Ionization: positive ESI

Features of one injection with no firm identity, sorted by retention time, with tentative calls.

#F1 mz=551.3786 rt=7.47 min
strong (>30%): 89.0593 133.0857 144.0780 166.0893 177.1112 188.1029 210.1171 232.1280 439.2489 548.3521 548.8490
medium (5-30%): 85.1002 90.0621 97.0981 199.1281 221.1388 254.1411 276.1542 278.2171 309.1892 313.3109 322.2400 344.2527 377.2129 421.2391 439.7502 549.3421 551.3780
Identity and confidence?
Small ions: 133.0857 C6H13O3+, 89.0593 C4H9O2+, 85.1002 C6H13+.

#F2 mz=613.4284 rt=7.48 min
strong (>30%): 613.4291 [precursor]
weak (<5%): 331.1708 [C14H28NaO7+] 584.3882 611.4456
What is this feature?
Best ion formula, uncertain: C32H62NaO9+. A better scan would help confirm this. Confidence 0.70.

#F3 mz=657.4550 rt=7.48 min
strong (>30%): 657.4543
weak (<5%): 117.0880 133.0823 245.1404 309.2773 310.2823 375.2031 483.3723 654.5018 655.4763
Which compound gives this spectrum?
Best ion formula, uncertain: C34H66NaO10+. A better scan would help confirm this.

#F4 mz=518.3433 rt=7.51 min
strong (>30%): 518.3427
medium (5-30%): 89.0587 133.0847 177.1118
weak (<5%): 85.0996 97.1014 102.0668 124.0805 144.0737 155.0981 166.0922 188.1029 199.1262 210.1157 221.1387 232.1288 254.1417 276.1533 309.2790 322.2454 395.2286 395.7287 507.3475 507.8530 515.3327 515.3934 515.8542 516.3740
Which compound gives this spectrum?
Small ions: 97.1014 C7H13+, 89.0587 C4H9O2+.

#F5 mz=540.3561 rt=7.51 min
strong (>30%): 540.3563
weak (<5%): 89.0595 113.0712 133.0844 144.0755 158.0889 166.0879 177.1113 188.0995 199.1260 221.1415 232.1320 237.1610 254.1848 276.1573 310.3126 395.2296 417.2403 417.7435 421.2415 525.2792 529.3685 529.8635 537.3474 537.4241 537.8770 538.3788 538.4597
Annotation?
Small ions: 144.0755 C5H10N3O2+, 113.0712 C5H9N2O+, 89.0595 C4H9O2+.

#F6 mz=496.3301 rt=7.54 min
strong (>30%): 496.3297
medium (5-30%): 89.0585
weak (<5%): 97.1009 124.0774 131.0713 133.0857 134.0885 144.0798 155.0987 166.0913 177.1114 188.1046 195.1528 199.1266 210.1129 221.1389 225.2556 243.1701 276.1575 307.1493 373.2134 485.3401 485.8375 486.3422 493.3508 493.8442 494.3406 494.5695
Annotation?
Small ions: 144.0798 C10H10N+, 133.0857 C6H13O3+, 97.1009 C7H13+.

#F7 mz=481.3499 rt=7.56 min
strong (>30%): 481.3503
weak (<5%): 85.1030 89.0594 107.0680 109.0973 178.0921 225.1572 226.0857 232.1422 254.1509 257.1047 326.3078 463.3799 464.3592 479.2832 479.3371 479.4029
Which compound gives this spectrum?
Ion formula C26H50NaO6+; adduct and structure open. This ion alone may not settle the call.

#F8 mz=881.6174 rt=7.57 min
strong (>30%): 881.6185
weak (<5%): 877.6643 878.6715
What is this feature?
Best ion formula, uncertain: C44H90NaO15+. This ion alone may not settle the call.

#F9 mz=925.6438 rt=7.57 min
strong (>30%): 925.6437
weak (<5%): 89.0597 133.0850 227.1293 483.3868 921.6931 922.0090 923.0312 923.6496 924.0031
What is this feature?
Best ion formula, uncertain: C46H94NaO16+. This ion alone may not settle the call.

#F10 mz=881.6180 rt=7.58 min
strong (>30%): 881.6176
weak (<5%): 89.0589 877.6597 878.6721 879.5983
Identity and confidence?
Best ion formula, uncertain: C44H90NaO15+. This ion alone may not settle the call.

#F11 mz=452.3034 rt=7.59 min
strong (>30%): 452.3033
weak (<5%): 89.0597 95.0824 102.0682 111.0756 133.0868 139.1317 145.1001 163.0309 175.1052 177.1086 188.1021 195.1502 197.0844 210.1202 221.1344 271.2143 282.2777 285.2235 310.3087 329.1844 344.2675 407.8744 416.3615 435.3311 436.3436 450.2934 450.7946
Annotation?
Small ions: 145.1001 C11H13+, 89.0597 C4H9O2+.

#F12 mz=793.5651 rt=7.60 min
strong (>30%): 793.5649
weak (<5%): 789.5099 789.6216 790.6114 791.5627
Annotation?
Best ion formula, uncertain: C40H82NaO13+. This ion alone may not settle the call.

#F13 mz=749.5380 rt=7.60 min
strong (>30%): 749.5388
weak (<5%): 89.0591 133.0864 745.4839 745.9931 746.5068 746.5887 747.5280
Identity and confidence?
Best ion formula, uncertain: C38H78NaO12+. This ion alone may not settle the call.

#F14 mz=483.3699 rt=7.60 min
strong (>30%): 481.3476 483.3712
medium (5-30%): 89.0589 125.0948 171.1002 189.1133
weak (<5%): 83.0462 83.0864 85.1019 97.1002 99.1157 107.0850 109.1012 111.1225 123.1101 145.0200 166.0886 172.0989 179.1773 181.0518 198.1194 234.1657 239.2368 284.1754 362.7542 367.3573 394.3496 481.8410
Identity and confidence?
Small ions: 109.1012 C8H13+, 107.0850 C8H11+, 97.1002 C7H13+, 89.0589 C4H9O2+.

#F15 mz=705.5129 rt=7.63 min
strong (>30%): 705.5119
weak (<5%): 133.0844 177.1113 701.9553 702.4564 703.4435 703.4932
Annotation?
Best ion formula, uncertain: C36H74NaO11+. This ion alone may not settle the call.

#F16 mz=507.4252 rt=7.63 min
strong (>30%): 85.1006 [C6H13+] 117.0903 [C6H13O2+] 141.1624 [C10H21+]
medium (5-30%): 83.0847 [C6H11+] 99.0814 99.1159 [C7H15+] 111.1173 [C8H15+] 125.0746 142.1733 149.1357 157.0959 175.1325 [C9H19O3+] 176.1337 177.1121 199.2054 [C13H27O+] 200.2065 233.1752 237.1606 240.2413 243.1201 257.2448 285.2776 [C18H37O2+] 315.2924 396.3624 465.3408 489.3276 505.3508 507.4177 [precursor]
Identity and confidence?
Ion C28H59O7+, likely [M+H]+ of C28H58O7; structure open. Likely class: Organooxygen compounds. A better scan would help confirm this. Confidence 0.71.

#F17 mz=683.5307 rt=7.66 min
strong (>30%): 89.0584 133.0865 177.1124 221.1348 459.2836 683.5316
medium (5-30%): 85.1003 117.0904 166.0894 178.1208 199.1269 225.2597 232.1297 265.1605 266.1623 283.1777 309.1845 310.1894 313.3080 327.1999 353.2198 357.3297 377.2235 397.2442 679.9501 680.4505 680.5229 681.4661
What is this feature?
Best ion formula, uncertain: C36H75O11+. A better scan would help confirm this.

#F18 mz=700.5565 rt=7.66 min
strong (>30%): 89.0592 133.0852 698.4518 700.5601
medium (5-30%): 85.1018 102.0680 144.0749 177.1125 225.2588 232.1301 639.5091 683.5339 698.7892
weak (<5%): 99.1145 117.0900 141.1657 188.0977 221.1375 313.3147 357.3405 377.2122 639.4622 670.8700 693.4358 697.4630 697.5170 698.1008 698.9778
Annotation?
Small ions: 133.0852 C6H13O3+, 89.0592 C4H9O2+.

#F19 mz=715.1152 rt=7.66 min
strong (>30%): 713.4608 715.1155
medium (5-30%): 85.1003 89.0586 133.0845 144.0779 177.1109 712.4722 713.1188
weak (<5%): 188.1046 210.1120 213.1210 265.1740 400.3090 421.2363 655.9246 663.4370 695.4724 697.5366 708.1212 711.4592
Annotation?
Small ions: 89.0586 C4H9O2+, 85.1003 C6H13+.
